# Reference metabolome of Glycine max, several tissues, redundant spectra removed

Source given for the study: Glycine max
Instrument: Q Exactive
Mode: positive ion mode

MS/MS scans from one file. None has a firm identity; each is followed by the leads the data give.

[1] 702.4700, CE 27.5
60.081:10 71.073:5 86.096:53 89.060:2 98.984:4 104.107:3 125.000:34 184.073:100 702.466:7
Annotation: Tentative composition C37H69NO9P+.

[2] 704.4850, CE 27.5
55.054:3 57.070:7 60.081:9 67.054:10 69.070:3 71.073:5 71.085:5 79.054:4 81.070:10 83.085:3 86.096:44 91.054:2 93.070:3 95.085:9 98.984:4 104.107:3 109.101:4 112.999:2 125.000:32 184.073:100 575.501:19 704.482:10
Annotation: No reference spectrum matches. Tentative formulas, best first: C37H71NO9P+ (score 0.64, explains 100%). The first would be C37H70NO9P as [M+H]+. Low-mass fragments fit 95.085 C7H11+, 86.096 C5H12N+, 81.070 C6H9+, 67.054 C5H7+, 60.081 C3H10N+, 57.070 C4H9+.

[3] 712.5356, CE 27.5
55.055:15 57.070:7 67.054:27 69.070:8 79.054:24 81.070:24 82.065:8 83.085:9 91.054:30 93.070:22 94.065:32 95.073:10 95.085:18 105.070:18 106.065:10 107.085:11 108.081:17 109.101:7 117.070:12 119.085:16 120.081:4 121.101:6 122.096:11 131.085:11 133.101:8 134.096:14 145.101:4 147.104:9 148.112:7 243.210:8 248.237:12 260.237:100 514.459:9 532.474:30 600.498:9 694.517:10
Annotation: A weak lead: HexCer 34:3;O3, C40H73NO9, [M+H]+. Confidence 0.67.

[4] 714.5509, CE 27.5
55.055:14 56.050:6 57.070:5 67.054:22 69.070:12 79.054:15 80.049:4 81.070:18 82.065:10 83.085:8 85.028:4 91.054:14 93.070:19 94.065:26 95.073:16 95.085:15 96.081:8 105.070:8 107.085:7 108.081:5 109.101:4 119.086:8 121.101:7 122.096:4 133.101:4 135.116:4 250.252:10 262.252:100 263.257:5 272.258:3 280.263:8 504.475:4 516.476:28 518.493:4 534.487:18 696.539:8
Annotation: A weak lead: HexCer 34:2;O3, C40H75NO9, [M+H]+. Confidence 0.60.

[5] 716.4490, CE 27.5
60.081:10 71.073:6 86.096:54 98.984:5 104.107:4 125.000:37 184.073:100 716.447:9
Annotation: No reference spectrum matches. Tentative formulas, best first: C37H67NO10P+ (score 0.56, explains 96%). Low-mass fragments fit 86.096 C5H12N+, 60.081 C3H10N+.

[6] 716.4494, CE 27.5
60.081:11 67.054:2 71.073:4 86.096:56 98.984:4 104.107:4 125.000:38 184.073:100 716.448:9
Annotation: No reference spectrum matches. Tentative formulas, best first: C37H67NO10P+ (score 0.58, explains 100%). Low-mass fragments fit 86.096 C5H12N+, 60.081 C3H10N+.

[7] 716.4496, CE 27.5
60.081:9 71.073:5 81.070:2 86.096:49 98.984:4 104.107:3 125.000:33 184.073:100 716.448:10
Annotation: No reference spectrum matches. Tentative formulas, best first: C37H67NO10P+ (score 0.56, explains 97%). Low-mass fragments fit 86.096 C5H12N+, 60.081 C3H10N+.

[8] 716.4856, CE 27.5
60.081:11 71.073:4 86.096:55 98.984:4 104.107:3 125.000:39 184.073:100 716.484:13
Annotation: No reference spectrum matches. Tentative formulas, best first: C38H71NO9P+ (score 0.88, explains 97%). The first would be C38H70NO9P as [M+H]+. Low-mass fragments fit 86.096 C5H12N+, 60.081 C3H10N+.

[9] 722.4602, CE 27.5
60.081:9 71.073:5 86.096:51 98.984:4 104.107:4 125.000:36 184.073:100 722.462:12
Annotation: Likely the lipid PC 28:2;O3 (C36H68NO11P, [M+H]+). Confidence 0.70.

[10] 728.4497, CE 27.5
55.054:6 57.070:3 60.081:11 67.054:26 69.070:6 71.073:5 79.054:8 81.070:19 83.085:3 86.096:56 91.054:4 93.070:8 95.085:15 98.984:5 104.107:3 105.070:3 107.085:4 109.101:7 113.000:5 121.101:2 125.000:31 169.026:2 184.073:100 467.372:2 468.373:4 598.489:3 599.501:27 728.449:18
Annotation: A weak lead: PS 32:4, C38H66NO10P, [M+H]+. Confidence 0.62.

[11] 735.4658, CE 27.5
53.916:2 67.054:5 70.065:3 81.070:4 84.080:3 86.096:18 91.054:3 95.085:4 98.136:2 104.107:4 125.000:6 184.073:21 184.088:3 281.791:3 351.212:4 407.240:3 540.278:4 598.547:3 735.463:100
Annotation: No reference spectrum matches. No confident formula. Low-mass fragments fit 104.107 C5H14NO+, 95.085 C7H11+, 91.054 C7H7+, 86.096 C5H12N+, 84.080 C5H10N+, 81.070 C6H9+, 70.065 C4H8N+, 67.054 C5H7+.

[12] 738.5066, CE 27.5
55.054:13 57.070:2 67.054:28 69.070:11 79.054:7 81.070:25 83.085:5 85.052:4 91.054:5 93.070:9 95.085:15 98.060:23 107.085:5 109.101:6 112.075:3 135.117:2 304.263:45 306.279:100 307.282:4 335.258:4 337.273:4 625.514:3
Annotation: Tentative composition C41H73NO8P+. Class: Glycerophospholipids. Confidence 0.83.

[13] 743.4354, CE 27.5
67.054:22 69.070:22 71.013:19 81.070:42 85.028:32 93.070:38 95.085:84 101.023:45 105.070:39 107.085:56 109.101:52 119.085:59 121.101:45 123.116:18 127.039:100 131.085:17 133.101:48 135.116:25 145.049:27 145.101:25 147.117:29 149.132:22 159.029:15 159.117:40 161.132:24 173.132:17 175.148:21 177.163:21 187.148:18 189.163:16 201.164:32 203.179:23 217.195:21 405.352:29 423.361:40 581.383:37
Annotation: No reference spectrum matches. Tentative formulas, best first: C42H63O11+ (score 0.61, explains 100%). The first would be C42H62O11 as [M+H]+. Mass differences fit C6H10O5 to 581.383. Low-mass fragments fit 133.101 C10H13+, 127.039 C6H7O3+, 121.101 C9H13+, 119.085 C9H11+, 109.101 C8H13+, 107.085 C8H11+, 101.023 C4H5O3+, 95.085 C7H11+.

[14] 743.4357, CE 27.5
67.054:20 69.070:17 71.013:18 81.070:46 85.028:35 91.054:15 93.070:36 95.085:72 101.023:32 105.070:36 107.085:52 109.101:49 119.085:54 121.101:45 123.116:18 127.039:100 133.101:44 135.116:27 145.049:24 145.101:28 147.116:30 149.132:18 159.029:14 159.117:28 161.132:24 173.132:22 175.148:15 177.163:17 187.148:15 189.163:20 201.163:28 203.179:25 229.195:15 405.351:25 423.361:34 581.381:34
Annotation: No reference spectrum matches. Tentative formulas, best first: C42H63O11+ (score 0.67, explains 100%). The first would be C42H62O11 as [M+H]+. Mass differences fit C6H10O5 to 581.381. Low-mass fragments fit 133.101 C10H13+, 127.039 C6H7O3+, 121.101 C9H13+, 119.085 C9H11+, 109.101 C8H13+, 107.085 C8H11+, 95.085 C7H11+, 81.070 C6H9+.

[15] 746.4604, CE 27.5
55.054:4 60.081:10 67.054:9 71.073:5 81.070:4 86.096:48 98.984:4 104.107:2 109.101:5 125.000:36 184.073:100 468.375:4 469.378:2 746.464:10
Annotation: A weak lead: PC 30:4;O3, C38H68NO11P, [M+H]+. Confidence 0.55.

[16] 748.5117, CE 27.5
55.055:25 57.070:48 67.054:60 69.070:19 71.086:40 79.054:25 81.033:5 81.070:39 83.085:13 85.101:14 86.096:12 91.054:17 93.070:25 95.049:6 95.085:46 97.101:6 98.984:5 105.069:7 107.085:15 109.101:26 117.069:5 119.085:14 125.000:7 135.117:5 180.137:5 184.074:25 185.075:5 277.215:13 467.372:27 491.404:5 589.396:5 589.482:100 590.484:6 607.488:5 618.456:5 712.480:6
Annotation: Tentative composition C39H75NO10P+. This spectrum alone may not be enough to confirm it. Confidence 0.65.
